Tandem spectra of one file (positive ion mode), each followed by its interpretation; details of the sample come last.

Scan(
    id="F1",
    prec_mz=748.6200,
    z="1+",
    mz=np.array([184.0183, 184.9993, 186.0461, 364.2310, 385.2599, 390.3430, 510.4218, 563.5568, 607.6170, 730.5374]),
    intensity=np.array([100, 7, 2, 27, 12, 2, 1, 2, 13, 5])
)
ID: Best ion formula, uncertain: C42H87NO7P+. A better scan would help confirm this. Some main peaks are unassigned, so the spectrum may be mixed. RT 58.8 min.

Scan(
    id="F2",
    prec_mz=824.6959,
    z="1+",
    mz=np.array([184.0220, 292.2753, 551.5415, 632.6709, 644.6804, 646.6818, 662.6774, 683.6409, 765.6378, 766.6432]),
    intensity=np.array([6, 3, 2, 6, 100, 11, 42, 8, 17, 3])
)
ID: Likely the lipid HexCer 43:2;O2 (C49H93NO8, [M+H]+). A better scan would help confirm this. RT 58.8 min.
Peak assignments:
646.6818 C44H88NO+
662.6774 C44H88NO2+

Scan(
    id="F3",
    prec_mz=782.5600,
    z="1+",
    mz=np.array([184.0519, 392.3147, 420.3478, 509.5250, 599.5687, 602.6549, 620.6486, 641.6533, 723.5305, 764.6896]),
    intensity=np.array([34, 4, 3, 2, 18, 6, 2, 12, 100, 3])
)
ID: Tentatively the lipid PC 34:1 (C42H82NO8P, [M+Na]+). A better scan would help confirm this. RT 58.9 min.
Peak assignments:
392.3147 C24H42NO3+
599.5687 C39H76NaO2+
723.5305 C42H76O7P+ (loss of H6NNaO)

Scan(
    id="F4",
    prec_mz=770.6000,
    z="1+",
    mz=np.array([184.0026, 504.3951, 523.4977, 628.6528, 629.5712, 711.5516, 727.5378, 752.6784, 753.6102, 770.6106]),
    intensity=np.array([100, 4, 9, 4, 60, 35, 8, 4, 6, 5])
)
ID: Best ion formula, uncertain: C42H86NNaO7P+. This ion alone may not settle the call. RT 58.9 min.

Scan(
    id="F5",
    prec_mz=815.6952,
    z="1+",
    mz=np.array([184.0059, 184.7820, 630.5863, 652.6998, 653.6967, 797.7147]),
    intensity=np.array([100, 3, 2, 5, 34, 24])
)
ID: Best ion formula, uncertain: C47H96N2O6P+. A better scan would help confirm this. RT 58.9 min.

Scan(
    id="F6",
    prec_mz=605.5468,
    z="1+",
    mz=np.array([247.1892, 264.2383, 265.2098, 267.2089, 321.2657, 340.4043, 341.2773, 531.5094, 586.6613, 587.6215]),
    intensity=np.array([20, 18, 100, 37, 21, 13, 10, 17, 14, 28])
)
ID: The ion is C39H73O4+. A better scan would help confirm this. RT 59.0 min.

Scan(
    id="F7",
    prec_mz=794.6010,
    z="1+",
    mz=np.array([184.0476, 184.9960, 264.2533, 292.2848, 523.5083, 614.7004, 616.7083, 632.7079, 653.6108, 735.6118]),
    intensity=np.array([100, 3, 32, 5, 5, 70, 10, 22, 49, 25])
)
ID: Best ion formula, uncertain: C46H85NO7P+. Some main peaks are unassigned, so the spectrum may be mixed. RT 59.0 min.

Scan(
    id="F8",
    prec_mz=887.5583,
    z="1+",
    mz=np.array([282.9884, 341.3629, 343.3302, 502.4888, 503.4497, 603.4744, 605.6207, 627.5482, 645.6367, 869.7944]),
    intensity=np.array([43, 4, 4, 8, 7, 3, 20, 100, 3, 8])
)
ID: Tentatively the lipid PI 38:4 (C47H83O13P, [M+H]+). A better scan would help confirm this. RT 59.0 min.
Peak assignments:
605.6207 C41H81O2+
627.5482 C45H71O+

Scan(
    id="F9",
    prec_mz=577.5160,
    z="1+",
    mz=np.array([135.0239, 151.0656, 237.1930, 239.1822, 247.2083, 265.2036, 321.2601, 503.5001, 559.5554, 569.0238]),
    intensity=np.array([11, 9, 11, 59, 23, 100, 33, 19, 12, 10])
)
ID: The ion is C37H69O4+. A better scan would help confirm this. RT 59.2 min.

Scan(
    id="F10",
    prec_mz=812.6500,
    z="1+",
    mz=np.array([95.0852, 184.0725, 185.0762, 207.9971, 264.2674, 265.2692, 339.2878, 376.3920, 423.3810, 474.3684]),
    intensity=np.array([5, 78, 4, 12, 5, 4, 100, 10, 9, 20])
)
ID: Best ion formula, uncertain: C47H91NO7P+. RT 59.3 min.
Peak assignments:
95.0852 C7H11+
184.0725 C5H15NO4P+
264.2674 C18H34N+
339.2878 C21H39O3+
376.3920 C26H50N+
423.3810 C27H51O3+
474.3684 C26H53NO4P+

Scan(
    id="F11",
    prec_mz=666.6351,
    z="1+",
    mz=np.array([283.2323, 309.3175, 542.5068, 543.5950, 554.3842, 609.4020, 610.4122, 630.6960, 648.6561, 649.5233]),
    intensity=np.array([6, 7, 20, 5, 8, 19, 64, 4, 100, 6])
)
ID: Best ion formula, uncertain: C42H84NO4+. Some main peaks are unassigned, so the spectrum may be mixed. RT 59.4 min.

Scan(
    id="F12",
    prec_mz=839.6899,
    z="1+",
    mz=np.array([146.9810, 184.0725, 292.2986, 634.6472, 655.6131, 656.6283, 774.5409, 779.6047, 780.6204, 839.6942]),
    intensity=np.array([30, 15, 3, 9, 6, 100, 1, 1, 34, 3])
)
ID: C47H97N2NaO6P+; most likely C47H97N2O6P as [M+Na]+. No structure assigned. RT 59.4 min.
Peak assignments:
146.9810 C2H5NaO4P+
634.6472 C42H84NO2+
780.6204 C44H88NNaO6P+ (loss of C3H9N)
839.6942 C47H97N2NaO6P+ (precursor)

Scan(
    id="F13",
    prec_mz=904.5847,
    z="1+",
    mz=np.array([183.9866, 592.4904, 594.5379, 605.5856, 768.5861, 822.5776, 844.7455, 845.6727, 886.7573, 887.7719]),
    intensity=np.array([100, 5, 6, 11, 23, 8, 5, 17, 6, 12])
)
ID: Best ion formula, uncertain: C47H87NO13P+. A better scan would help confirm this. RT 59.6 min.
Peak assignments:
592.4904 C36H66NO5+
605.5856 C40H77O3+
768.5861 C44H83NO7P+

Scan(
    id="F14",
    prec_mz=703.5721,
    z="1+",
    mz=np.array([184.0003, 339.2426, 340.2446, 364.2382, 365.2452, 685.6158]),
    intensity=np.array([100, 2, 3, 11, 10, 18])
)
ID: Formula candidates: C39H80N2O6P+ (75% of fragment height). RT 59.6 min.

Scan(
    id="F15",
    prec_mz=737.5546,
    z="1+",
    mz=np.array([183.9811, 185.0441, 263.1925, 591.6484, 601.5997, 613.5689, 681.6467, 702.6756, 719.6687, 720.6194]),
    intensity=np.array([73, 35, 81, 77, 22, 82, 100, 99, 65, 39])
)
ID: Best ion formula, uncertain: C42H78N2O6P+. A better scan would help confirm this. RT 59.7 min.

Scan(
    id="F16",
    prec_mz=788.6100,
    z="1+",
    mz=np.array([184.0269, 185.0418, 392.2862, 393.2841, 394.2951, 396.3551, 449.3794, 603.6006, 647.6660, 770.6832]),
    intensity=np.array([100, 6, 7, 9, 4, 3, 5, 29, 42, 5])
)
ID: Best ion formula, uncertain: C44H87NO8P+. A better scan would help confirm this. RT 59.7 min.
Peak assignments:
184.0269 C8H9O3P+•

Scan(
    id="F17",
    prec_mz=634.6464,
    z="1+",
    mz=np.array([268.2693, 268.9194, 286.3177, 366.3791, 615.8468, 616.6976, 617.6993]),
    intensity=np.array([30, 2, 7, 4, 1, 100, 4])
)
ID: Best ion formula, uncertain: C42H84NO2+. A better scan would help confirm this. Some main peaks are unassigned, so the spectrum may be mixed. RT 59.7 min.

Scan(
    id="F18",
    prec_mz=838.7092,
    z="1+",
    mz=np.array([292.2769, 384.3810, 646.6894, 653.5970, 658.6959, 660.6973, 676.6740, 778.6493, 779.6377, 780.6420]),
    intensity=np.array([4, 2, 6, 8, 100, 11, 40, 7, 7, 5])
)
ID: C50H96NO8+; most likely C50H95NO8 as [M+H]+. No structure assigned. A better scan would help confirm this. RT 59.8 min.
Peak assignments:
660.6973 C45H90NO+
676.6740 C48H86N+
778.6493 C47H88NO7+ (loss of C3H8O)
779.6377 C47H87O8+ (loss of C3H9N)

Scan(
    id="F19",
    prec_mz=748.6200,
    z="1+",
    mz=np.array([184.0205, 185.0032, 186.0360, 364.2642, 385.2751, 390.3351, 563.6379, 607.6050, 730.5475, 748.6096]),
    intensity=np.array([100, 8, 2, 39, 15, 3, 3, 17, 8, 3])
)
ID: Best ion formula, uncertain: C42H87NO7P+. A better scan would help confirm this. Some main peaks are unassigned, so the spectrum may be mixed. RT 59.8 min.

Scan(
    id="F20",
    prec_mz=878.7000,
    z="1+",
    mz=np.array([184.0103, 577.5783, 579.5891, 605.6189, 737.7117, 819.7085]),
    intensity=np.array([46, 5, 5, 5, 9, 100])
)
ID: Best ion formula, uncertain: C50H97NNaO9+. This ion alone may not settle the call. RT 59.9 min.

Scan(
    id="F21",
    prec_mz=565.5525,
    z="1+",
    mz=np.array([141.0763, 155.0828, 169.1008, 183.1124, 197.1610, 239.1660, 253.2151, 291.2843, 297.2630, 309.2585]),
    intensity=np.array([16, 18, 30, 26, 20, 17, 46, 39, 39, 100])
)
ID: Best ion formula, uncertain: C37H73O3+. This ion alone may not settle the call. RT 59.9 min.

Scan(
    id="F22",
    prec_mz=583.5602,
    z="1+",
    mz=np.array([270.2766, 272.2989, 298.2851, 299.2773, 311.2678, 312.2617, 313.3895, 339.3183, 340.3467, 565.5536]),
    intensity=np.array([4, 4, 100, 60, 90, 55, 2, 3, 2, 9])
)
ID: Best ion formula, uncertain: C37H75O4+. A better scan would help confirm this. RT 60.0 min.

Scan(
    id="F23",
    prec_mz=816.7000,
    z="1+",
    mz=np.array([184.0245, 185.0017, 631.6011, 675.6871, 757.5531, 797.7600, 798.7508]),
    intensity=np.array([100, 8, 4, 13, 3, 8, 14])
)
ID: Tentatively the lipid SM 42:1;O2 (C47H95N2O6P, [M+H]+). What was isolated is the M+1 isotope of that ion. RT 60.0 min.

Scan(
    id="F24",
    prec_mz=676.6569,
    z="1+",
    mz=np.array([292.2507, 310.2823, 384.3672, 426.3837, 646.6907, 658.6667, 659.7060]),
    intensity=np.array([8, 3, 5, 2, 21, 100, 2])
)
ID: Best ion formula, uncertain: C44H86NO3+. Some main peaks are unassigned, so the spectrum may be mixed. RT 60.0 min.

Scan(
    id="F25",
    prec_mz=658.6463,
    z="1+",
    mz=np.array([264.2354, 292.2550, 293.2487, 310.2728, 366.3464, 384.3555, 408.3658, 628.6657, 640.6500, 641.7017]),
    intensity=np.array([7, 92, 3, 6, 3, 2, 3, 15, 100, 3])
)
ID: The ion is C44H84NO2+. A better scan would help confirm this. Some main peaks are unassigned, so the spectrum may be mixed. RT 60.1 min.

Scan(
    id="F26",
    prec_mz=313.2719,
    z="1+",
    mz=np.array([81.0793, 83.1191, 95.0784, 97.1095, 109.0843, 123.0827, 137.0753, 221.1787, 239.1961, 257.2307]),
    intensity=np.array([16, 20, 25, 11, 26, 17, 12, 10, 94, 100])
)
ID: Best ion formula, uncertain: C19H37O3+. A better scan would help confirm this. Some main peaks are unassigned, so the spectrum may be mixed. RT 60.1 min.

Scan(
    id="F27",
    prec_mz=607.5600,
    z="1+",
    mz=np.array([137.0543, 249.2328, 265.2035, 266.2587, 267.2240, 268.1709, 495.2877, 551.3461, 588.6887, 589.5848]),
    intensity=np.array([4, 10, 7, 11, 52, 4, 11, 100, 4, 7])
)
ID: Best ion formula, uncertain: C39H75O4+. A better scan would help confirm this. RT 60.2 min.

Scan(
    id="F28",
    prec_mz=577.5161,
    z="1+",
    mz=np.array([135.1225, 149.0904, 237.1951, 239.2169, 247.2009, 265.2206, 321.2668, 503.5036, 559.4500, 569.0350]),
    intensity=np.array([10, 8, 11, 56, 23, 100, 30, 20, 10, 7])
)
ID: Best ion formula, uncertain: C37H69O4+. A better scan would help confirm this. RT 60.3 min.

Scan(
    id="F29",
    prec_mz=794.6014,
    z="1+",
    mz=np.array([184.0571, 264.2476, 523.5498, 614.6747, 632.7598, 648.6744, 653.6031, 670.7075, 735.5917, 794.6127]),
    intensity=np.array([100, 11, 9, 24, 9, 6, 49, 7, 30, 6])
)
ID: Best ion formula, uncertain: C46H85NO7P+. RT 60.3 min.

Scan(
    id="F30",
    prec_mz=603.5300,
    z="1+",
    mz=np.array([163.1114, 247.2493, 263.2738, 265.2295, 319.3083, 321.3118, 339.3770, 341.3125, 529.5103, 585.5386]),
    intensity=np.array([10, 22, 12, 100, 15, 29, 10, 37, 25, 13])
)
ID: Best ion formula, uncertain: C39H71O4+. A better scan would help confirm this. Some main peaks are unassigned, so the spectrum may be mixed. RT 60.3 min.

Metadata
Species: Homo sapiens
Mass spectrometer: LTQ Orbitrap Velos
Preparation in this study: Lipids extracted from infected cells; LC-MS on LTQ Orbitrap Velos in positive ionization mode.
Run details: method: lipidomics, positive ionization, LTQ Orbitrap Velos; dose: MOI 5; treatment: mock infection; time: 72 h post-infection; strain: 2B4; material: cells
Title: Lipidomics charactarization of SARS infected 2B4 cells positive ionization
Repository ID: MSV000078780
